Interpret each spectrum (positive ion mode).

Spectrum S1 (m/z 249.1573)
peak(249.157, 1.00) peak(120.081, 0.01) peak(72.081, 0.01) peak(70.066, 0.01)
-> [M+Na]+ of C12H22N2O2; best candidate, uncertain: 1,8-diazacyclotetradecane-2,7-dione, O=C1CCCCC(=O)NCCCCCCN1. Another ion of the same compound would help confirm this. CE 35.
Peak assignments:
  m/z 70.066 C4H8N+
  m/z 72.081 C4H10N+
  m/z 120.081 C8H10N+
  m/z 249.157 C12H22N2NaO2+ (precursor)

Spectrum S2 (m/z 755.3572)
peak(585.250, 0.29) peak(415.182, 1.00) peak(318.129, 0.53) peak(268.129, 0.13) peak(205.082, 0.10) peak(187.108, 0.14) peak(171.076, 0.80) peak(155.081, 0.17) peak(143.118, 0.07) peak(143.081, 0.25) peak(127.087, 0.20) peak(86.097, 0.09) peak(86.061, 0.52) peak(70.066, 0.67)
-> Small ions: 171.076 C7H11N2O3+, 155.081 C7H11N2O2+, 143.081 C6H11N2O2+, 127.087 C6H11N2O+, 86.097 C5H12N+, 86.061 C4H8NO+. No confident formula. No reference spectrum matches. CE 35.

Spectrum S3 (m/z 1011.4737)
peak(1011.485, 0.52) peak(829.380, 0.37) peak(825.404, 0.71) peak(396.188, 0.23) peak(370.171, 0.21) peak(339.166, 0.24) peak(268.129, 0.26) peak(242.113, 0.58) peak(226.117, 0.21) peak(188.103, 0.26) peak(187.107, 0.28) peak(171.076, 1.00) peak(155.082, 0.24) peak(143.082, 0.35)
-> Small ions: 171.076 C7H11N2O3+, 155.082 C7H11N2O2+, 143.082 C6H11N2O2+. No confident formula. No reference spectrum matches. CE 35.

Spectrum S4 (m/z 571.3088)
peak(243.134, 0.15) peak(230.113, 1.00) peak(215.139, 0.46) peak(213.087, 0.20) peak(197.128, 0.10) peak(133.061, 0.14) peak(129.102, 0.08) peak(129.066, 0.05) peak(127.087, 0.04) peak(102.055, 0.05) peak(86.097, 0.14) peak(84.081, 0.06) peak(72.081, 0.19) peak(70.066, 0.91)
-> Tentative composition C25H43N6O9+. This spectrum alone may not be enough to confirm it. CE 35.
Peak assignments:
  m/z 70.066 C4H8N+
  m/z 72.081 C4H10N+
  m/z 84.081 C5H10N+
  m/z 86.097 C5H12N+
  m/z 102.055 C4H8NO2+
  m/z 127.087 C6H11N2O+
  m/z 129.066 C5H9N2O2+
  m/z 129.102 C6H13N2O+
  m/z 133.061 C4H9N2O3+
  m/z 197.128 C10H17N2O2+
  m/z 213.087 C9H13N2O4+
  m/z 215.139 C10H19N2O3+
  m/z 230.113 C9H16N3O4+
  m/z 243.134 C11H19N2O4+

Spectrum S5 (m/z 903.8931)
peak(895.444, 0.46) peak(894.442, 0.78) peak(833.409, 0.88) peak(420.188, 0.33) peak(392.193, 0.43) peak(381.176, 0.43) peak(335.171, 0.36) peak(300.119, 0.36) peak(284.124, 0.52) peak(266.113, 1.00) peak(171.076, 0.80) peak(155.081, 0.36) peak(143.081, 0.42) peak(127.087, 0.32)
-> Small ions: 171.076 C7H11N2O3+, 143.081 C6H11N2O2+, 127.087 C6H11N2O+. No confident formula. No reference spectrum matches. CE 35.

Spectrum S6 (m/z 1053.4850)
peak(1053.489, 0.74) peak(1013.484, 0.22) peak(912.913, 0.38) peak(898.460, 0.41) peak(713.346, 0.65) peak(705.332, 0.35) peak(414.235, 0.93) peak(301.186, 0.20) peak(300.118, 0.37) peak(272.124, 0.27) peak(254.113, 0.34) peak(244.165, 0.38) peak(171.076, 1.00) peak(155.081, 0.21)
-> Small ions: 171.076 C7H11N2O3+, 155.081 C7H11N2O2+. No confident formula. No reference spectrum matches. CE 35.

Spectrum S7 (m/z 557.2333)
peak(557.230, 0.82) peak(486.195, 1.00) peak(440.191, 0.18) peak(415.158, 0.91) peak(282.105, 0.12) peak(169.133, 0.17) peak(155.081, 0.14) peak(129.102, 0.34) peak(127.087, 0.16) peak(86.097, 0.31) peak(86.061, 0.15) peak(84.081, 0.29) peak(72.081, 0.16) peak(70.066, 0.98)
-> Small ions: 129.102 C6H13N2O+, 127.087 C6H11N2O+, 86.097 C5H12N+, 86.061 C4H8NO+, 84.081 C5H10N+, 72.081 C4H10N+. No confident formula. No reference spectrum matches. CE 35.

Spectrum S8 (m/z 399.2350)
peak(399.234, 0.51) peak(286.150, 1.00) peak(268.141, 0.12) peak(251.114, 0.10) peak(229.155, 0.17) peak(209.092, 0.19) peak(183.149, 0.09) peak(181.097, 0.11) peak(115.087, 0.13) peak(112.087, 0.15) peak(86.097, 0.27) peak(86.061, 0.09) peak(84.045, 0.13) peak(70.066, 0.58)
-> Reads as magnesium adduct ion (MgC18H35N2O6+). CE 35.

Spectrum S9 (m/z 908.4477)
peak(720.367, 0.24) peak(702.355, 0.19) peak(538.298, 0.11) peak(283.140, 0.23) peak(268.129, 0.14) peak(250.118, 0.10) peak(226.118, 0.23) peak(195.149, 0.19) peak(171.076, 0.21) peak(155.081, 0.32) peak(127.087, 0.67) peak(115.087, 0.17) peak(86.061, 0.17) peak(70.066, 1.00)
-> Small ions: 171.076 C7H11N2O3+, 155.081 C7H11N2O2+, 127.087 C6H11N2O+, 115.087 C5H11N2O+, 86.061 C4H8NO+. No confident formula. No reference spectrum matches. CE 35.

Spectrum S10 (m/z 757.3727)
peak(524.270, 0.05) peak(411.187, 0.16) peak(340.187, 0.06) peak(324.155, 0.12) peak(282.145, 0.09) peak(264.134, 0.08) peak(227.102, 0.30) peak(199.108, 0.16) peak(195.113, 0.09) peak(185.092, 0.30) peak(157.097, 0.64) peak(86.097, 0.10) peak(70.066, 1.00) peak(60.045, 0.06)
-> Likely formula C32H52N8O13 ([M+H]+, ion C32H53N8O13+). CE 35.
Peak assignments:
  m/z 60.045 C2H6NO+
  m/z 70.066 C4H8N+
  m/z 86.097 C5H12N+
  m/z 157.097 C7H13N2O2+
  m/z 185.092 C8H13N2O3+
  m/z 195.113 C10H15N2O2+
  m/z 199.108 C9H15N2O3+
  m/z 227.102 C10H15N2O4+
  m/z 264.134 C13H18N3O3+
  m/z 282.145 C13H20N3O4+
  m/z 324.155 C15H22N3O5+
  m/z 340.187 C16H26N3O5+
  m/z 524.270 C23H42NO12+

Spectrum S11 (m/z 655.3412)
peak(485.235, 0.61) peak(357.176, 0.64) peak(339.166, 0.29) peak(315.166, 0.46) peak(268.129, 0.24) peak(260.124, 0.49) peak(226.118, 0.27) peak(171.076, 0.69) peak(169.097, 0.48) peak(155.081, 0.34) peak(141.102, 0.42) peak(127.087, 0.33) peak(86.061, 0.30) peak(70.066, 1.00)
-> Small ions: 171.076 C7H11N2O3+, 169.097 C8H13N2O2+, 155.081 C7H11N2O2+, 141.102 C7H13N2O+, 127.087 C6H11N2O+, 86.061 C4H8NO+. No confident formula. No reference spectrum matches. CE 35.

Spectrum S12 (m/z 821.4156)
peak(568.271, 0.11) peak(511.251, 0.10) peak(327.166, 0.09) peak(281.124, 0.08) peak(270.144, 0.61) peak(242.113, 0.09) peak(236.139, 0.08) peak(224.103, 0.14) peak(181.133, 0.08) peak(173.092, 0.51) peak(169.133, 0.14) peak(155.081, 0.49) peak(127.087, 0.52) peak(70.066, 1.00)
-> Tentative composition C36H57N10O12+. CE 35.
Peak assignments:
  m/z 70.066 C4H8N+
  m/z 127.087 C6H11N2O+
  m/z 155.081 C7H11N2O2+
  m/z 169.133 C9H17N2O+
  m/z 173.092 C7H13N2O3+
  m/z 181.133 C10H17N2O+
  m/z 224.103 C10H14N3O3+
  m/z 236.139 C12H18N3O2+
  m/z 242.113 C10H16N3O4+
  m/z 270.144 C12H20N3O4+

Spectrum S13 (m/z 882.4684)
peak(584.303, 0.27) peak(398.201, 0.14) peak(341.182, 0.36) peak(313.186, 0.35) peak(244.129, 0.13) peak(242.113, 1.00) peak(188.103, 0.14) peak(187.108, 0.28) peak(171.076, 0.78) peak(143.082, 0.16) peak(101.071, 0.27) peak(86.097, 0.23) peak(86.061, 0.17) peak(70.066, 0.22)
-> Small ions: 171.076 C7H11N2O3+, 143.082 C6H11N2O2+, 101.071 C4H9N2O+, 86.097 C5H12N+, 86.061 C4H8NO+. No confident formula. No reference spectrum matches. CE 35.

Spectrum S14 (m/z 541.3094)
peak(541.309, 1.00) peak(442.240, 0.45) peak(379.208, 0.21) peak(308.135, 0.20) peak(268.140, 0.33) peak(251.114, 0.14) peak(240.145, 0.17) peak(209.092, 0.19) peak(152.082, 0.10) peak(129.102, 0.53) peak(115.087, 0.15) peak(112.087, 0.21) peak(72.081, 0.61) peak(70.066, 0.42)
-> Small ions: 152.082 C7H10N3O+, 129.102 C6H13N2O+, 115.087 C5H11N2O+, 112.087 C5H10N3+. No confident formula. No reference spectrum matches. CE 35.

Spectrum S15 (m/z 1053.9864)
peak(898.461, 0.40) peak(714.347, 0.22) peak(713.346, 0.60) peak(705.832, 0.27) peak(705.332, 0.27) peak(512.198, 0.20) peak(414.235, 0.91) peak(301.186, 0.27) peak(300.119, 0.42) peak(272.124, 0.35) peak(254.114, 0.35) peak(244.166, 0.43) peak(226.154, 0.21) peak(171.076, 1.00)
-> Small ions: 171.076 C7H11N2O3+. No confident formula. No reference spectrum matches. CE 35.
